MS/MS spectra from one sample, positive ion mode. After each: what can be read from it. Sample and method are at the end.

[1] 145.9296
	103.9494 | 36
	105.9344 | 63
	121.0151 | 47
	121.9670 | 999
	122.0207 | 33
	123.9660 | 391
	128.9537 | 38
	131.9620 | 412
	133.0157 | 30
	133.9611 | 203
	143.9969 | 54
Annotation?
Reads as inorganic or metal-containing ion. RT = 15.0 min

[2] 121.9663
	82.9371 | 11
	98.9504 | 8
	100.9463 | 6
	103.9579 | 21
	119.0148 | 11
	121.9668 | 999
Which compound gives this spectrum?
Reads as inorganic or metal-containing ion. This scan alone may not settle the call. RT = 13.2 min

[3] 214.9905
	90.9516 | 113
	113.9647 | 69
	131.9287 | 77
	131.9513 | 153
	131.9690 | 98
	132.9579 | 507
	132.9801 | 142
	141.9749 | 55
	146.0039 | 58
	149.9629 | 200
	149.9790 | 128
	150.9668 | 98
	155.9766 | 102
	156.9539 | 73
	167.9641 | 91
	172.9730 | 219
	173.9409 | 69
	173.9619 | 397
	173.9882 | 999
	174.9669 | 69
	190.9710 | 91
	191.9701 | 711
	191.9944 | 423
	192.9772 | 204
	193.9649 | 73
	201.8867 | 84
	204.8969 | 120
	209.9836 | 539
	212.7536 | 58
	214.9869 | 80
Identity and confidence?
Reads as inorganic or metal-containing ion. RT = 14.9 min

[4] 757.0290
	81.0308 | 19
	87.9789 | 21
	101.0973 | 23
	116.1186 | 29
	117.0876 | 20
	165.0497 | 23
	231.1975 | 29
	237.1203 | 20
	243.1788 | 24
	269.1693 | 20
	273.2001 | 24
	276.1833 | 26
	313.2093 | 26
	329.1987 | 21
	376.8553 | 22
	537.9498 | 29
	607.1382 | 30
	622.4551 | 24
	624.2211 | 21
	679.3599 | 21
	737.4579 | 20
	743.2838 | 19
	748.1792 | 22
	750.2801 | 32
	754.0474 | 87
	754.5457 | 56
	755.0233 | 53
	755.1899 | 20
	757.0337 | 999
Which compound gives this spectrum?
No confident match or formula. RT = 13.7 min

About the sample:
Source: Citrus sinensis
Acquired on: maXis 4G
Preparation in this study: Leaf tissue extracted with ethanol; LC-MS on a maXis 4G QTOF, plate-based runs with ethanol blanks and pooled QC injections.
Material: leaf
Strain: Valencia orange
Extract: ethanol
Data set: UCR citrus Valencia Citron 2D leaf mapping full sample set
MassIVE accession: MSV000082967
